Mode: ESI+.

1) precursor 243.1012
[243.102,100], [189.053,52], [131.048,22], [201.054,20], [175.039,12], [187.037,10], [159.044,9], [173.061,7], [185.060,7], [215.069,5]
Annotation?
The ion is C15H15O3+. This scan alone may not settle the call. Elutes at 6.5 min.

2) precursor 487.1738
[245.081,100] [C14H13O4+], [259.097,95], [243.101,66] [C15H15O3+], [203.070,32] [C12H11O3+], [445.161,25], [189.055,21] [C11H9O3+], [229.085,20] [C14H13O3+], [246.083,15], [487.174,15] [C29H27O7+ (precursor)], [244.103,12]
Best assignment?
Likely formula C29H26O7 ([M+H]+, ion C29H27O7+). (p = 0.87). Elutes at 6.5 min.

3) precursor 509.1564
[509.157,100] [C29H26NaO7+ (precursor)], [267.062,42] [C14H12NaO4+], [281.078,27] [C15H14NaO4+], [251.067,16] [C14H12NaO3+], [269.080,9] [C16H13O4+], [265.084,9] [C15H14NaO3+], [507.156,5], [299.090,5] [C17H15O5+], [282.081,5], [335.260,4]
What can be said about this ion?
Ion formula probably C29H26NaO7+. (p = 0.74). Elutes at 6.5 min.

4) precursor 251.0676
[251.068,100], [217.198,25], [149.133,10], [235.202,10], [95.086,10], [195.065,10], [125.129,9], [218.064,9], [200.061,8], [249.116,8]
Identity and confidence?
Small ions: 95.086 C7H11+. No formula scored well. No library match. Elutes at 6.5 min.

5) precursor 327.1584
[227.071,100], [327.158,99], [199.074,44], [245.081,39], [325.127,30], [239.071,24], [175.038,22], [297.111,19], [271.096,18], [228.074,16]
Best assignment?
The ion is C20H23O4+. This scan alone may not settle the call. Elutes at 6.5 min.

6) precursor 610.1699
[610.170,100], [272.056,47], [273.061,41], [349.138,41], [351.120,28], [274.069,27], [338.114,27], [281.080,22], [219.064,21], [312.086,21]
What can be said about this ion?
No formula scored well. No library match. Elutes at 6.5 min.

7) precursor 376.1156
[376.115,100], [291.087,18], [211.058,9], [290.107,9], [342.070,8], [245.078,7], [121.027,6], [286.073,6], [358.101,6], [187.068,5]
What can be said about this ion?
Ion formula probably C20H19NNaO5+. Elutes at 6.6 min.

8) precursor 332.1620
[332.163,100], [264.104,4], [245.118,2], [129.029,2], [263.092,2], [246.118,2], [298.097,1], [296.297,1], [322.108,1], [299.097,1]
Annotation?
The ion is C20H23NNaO2+. This ion alone may not settle the call. Elutes at 6.6 min.

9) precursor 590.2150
[267.100,100] [C15H16NaO3+], [346.105,92] [C19H17NNaO4+], [349.142,35] [C20H22NaO4+], [268.103,23], [347.108,22], [285.110,21] [C15H18NaO4+], [345.238,11], [350.144,9], [243.172,7], [286.115,4]
Identity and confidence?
Ion formula probably C34H33NNaO7+. (p = 0.65). Elutes at 6.6 min.

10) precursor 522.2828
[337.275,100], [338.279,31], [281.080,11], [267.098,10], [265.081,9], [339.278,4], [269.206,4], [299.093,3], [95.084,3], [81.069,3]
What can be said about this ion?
The ion is C24H45NO9P+. Elutes at 6.6 min.

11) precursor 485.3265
[413.270,100] [C26H37O4+ (C4H8O lost)], [189.054,71] [C11H9O3+], [471.181,57], [259.097,49] [C15H15O4+], [414.272,45], [203.069,32], [485.324,24] [C30H45O5+ (precursor)], [395.257,20] [C26H35O3+ (C4H10O2 lost)], [161.095,18] [C11H13O+], [245.118,17]
What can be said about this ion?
Likely formula C30H44O5 ([M+H]+, ion C30H45O5+). (p = 0.74). Elutes at 6.7 min.

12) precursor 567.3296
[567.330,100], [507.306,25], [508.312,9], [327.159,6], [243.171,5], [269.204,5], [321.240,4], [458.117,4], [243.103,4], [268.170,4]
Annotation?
Ion formula probably C32H48NaO7+. Elutes at 6.7 min.

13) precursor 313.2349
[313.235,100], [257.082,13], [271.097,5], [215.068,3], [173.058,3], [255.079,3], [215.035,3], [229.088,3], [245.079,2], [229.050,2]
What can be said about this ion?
Ion formula probably C16H34NaO4+. This ion alone may not settle the call. Elutes at 6.7 min.

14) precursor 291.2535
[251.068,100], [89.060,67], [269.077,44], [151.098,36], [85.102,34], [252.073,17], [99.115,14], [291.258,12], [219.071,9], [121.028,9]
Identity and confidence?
The ion is C16H35O4+. This scan alone may not settle the call. Elutes at 6.7 min.

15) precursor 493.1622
[493.163,100] [C29H26NaO6+ (precursor)], [265.084,25] [C15H14NaO3+], [251.067,10] [C14H12NaO3+], [266.088,5], [252.073,2], [490.342,1], [491.207,1], [267.096,1], [269.212,1], [313.140,1]
What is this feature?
Likely formula C29H26O6 ([M+Na]+, ion C29H26NaO6+). Likely class: Coumarins and derivatives. (p = 0.82). Elutes at 6.7 min.

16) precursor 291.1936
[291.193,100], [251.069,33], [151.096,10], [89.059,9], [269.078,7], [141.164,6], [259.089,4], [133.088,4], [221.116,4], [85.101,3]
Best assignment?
Small ions: 141.164 C10H21+, 89.059 C4H9O2+, 85.101 C6H13+. Commonly read as 89.059 (polyethylene glycol unit), though other structures fit. No formula scored well. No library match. Elutes at 6.8 min.

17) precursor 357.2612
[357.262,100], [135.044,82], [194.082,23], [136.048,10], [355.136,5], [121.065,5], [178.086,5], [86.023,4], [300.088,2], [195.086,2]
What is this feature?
The ion is C18H38NaO5+. This ion alone may not settle the call. Elutes at 6.8 min.

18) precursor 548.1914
[548.190,100] [C30H30NO9+ (precursor)], [338.102,74] [C19H16NO5+], [310.107,59] [C18H16NO4+], [339.104,15], [311.109,9], [267.051,8], [530.187,7], [280.059,7], [292.095,6], [268.061,5] [C15H10NO4+]
Identity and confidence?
[M+H]+ of C30H29NO9; a weak lead is COc1cc(C2Oc3ccc4c(=O)c5c(O)cc6c(c5n(C)c4c3OC2CO)C=CC(C)(C)O6)cc(OC)c1O or something close to it. (p = 0.50). Elutes at 6.9 min.
Chance of each structure for C30H29NO9 [M+H]+: COc1cc(C2Oc3ccc4c(=O)c5c(O)cc6c(c5n(C)c4c3OC2CO)C=CC(C)(C)O6)cc(OC)c1O: 0.31; something else: 0.69

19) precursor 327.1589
[327.159,100] [C20H23O4+ (precursor)], [271.096,28] [C16H15O4+ (C4H8 lost)], [239.071,25] [C15H11O3+ (C5H12O lost)], [297.112,24] [C18H17O4+ (C2H6 lost)], [285.113,17], [241.050,17] [C14H9O4+ (C6H14 lost)], [259.098,8], [227.068,7], [272.098,7], [211.072,6]
What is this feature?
Likely formula C20H22O4 ([M+H]+, ion C20H23O4+). This scan alone may not settle the call. (p = 0.81). Elutes at 7.0 min.
Chance of each structure for C20H22O4 [M+H]+: Dentatin, C=CC(C)(C)c1c2c(c(OC)c3ccc(=O)oc13)C=CC(C)(C)O2: 0.22; Dehydrodieugenol, C=CCc1cc(OC)c(O)c(-c2cc(CC=C)cc(OC)c2O)c1: 0.11; C=CCc1cc(OC)c(O)c(-c2cc(CC=C)c(O)c(OC)c2)c1: 0.10; C=CCc1cc(O)c(O)c(-c2cc(CC=C)cc(OC)c2OC)c1: 0.08; C=CCc1cc(O)c(-c2c(O)cc(CC=C)cc2OC)c(OC)c1: 0.04; something else: 0.45

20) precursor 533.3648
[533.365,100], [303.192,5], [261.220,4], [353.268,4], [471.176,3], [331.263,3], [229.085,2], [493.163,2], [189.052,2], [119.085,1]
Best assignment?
Ion formula probably C26H54NaO9+. This ion alone may not settle the call. Elutes at 7.0 min.

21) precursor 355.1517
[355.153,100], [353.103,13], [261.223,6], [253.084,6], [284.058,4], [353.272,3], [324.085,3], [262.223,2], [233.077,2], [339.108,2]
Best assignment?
The ion is C19H24NaO5+. This ion alone may not settle the call. Elutes at 7.0 min.

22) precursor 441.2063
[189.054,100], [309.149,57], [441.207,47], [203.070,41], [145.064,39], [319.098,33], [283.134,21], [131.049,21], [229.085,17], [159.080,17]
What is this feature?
Likely calcium adduct ion: CaC17H39NO7S+. (p = 0.61). Elutes at 7.0 min.

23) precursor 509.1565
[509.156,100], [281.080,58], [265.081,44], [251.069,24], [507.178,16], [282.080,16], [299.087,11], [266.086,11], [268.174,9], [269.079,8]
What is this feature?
The ion is C29H26NaO7+. This scan alone may not settle the call. Elutes at 7.1 min.

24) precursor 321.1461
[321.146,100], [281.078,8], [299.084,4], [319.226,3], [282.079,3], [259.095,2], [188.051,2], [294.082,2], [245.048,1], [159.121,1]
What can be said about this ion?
The ion is C19H22NaO3+. This ion alone may not settle the call. Elutes at 7.2 min.

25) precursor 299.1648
[187.039,100] [C11H7O3+], [299.165,45] [C19H23O3+ (precursor)], [243.102,44] [C15H15O3+ (C4H8 lost)], [162.055,29], [175.038,15] [C10H7O3+], [188.042,14], [131.048,12] [C9H7O+], [244.101,9], [159.045,5] [C10H7O2+], [297.152,5]
Which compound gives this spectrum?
Likely formula C19H22O3 ([M+H]+, ion C19H23O3+). This scan alone may not settle the call. (p = 0.86). Elutes at 7.2 min.
Chance of each structure for C19H22O3 [M+H]+: 7-hydroxy-6,8-bis(3-methylbut-2-enyl)chromen-2-one, CC(C)=CCc1cc2ccc(=O)oc2c(CC=C(C)C)c1O: 0.11; Balsamiferone, CC(C)=CCc1cc2cc(CC=C(C)C)c(=O)oc2cc1O: 0.07; 4-(3-methylbut-2-enoxy)-3-(3-methylbut-2-enyl)chromen-2-one, CC(C)=CCOc1c(CC=C(C)C)c(=O)oc2ccccc12: 0.03; something else: 0.79

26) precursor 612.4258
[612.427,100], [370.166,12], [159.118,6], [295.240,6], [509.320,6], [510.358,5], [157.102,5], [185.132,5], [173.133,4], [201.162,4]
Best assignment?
The ion is C37H58NO6+. Elutes at 7.2 min.

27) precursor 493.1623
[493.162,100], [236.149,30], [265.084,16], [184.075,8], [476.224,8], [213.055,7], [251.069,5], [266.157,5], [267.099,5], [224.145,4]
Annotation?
Ion formula probably C29H26NaO6+. This scan alone may not settle the call. Elutes at 7.3 min.

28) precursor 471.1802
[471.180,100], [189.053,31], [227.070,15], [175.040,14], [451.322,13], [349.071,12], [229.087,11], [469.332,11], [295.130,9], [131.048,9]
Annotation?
The ion is C29H27O6+. This scan alone may not settle the call. Elutes at 7.3 min.

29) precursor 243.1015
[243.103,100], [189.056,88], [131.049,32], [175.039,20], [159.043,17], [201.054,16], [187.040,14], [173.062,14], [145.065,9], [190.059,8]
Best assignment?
Neutral losses: C3H6 to 201.054, C4H8 to 187.040, C5H8 to 175.039. No formula scored well. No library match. Elutes at 7.3 min.

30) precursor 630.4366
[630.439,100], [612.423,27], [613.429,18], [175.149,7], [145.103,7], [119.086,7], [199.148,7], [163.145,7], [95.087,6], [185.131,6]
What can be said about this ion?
Ion formula probably C37H60NO7+. Elutes at 7.3 min.

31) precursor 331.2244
[81.031,100] [C3H6NaO+], [243.172,89] [C15H24NaO+ (C4H8O2 lost)], [111.041,62] [C4H8NaO2+], [331.224,34] [C19H32NaO3+ (precursor)], [244.176,24], [169.086,10] [C9H13O3+], [261.185,10] [C17H25O2+ (C2H7NaO lost)], [163.148,8] [C12H19+], [107.085,7] [C8H11+], [81.069,6] [C6H9+]
Best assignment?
Likely formula C19H32O3 ([M+Na]+, ion C19H32NaO3+). Likely class: Prenol lipids. (p = 0.70). Elutes at 7.3 min.
Chance of each structure for C19H32O3 [M+Na]+: CC1=CC2C(CC1OC(=O)C(C)C)C(C)CCC2C(C)(C)O: 0.23; something else: 0.77

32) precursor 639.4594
[331.225,100] [C19H32NaO3+], [243.172,24] [C15H24NaO+], [332.229,24], [81.031,18] [C3H6NaO+], [111.042,14] [C4H8NaO2+], [244.176,6], [169.083,4] [C7H14NaO3+], [333.234,3], [261.185,2]
Identity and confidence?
Ion formula probably C38H64NaO6+. (p = 0.51). Elutes at 7.3 min.

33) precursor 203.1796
[203.179,100] [C15H23+ (precursor)], [147.118,28], [119.085,24] [C9H11+ (C6H12 lost)], [109.101,19] [C8H13+ (C7H10 lost)], [133.102,14] [C10H13+ (C5H10 lost)], [95.086,10] [C7H11+], [121.101,10] [C9H13+ (C6H10 lost)], [161.133,8] [C12H17+ (C3H6 lost)], [105.069,8] [C8H9+ (C7H14 lost)], [107.083,7]
Which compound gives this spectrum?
The ion is C15H23+. (p = 1.00). Elutes at 7.4 min.

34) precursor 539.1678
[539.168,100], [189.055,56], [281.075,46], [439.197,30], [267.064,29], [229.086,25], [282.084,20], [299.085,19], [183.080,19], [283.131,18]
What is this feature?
The ion is C30H28NaO8+. This scan alone may not settle the call. Elutes at 7.4 min.

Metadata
Organism or sample type: Citrus sinensis
MS platform: maXis 4G
Preparation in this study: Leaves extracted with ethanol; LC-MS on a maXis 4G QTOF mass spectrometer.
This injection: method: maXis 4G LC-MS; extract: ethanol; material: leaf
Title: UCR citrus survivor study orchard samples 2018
